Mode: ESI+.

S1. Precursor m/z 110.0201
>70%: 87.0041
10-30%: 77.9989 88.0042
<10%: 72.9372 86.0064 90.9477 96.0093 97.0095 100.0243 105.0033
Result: Probably not a sample metabolite as such: magnesium adduct ion, MgC2H4N3O+. Estimated probability 0.91. Observed at 5.5 min.

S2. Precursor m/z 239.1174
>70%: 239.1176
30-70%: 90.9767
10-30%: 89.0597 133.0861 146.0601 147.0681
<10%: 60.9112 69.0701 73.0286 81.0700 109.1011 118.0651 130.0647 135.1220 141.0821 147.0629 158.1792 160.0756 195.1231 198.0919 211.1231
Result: Best ion formula, uncertain: C15H15N2O+. The call may need more than this one scan. Observed at 5.6 min.

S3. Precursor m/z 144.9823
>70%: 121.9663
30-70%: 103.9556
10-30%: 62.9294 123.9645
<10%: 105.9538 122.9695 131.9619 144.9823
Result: Likely inorganic or metal-containing ion. Estimated probability 0.80. Observed at 5.5 min.

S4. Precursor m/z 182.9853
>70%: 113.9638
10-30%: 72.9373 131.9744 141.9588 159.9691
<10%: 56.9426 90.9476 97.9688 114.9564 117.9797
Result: Likely inorganic or metal-containing ion. Estimated probability 0.80. Observed at 5.6 min.

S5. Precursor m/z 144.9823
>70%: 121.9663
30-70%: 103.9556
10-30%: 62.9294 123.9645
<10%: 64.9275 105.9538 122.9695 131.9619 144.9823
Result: Likely inorganic or metal-containing ion. Estimated probability 0.80. Observed at 5.7 min.

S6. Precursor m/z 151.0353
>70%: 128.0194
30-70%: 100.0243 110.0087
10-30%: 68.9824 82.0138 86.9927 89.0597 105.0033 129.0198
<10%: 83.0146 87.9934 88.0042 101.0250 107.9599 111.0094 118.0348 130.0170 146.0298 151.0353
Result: Probably not a sample metabolite as such: magnesium adduct ion, MgC5H7N2O2+. Estimated probability 0.79. Observed at 5.5 min.

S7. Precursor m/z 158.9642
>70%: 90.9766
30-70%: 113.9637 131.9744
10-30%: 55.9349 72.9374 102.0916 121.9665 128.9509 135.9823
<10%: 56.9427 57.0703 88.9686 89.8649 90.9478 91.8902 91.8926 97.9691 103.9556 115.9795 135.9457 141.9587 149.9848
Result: Likely inorganic or metal-containing ion. Estimated probability 0.80. Observed at 5.6 min.

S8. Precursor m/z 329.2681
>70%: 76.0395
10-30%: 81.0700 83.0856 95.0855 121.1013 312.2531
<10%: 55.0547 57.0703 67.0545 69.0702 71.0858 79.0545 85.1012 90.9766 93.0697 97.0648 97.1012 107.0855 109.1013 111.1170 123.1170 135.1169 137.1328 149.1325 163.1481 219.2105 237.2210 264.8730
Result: C19H37O4+; most likely C19H36O4 as [M+H]+. No structure assigned. Much of the strong signal is not assigned to this ion. Observed at 5.6 min.

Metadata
Organism or sample type: Homo sapiens
Mass spectrometer: Q Exactive
Study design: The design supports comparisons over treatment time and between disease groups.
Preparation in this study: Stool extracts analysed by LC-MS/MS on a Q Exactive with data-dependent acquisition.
Run details: time: week 14; material: feces; clinical group: ulcerative colitis
Title: Untargeted Metabolomics Samples UCSD
Repository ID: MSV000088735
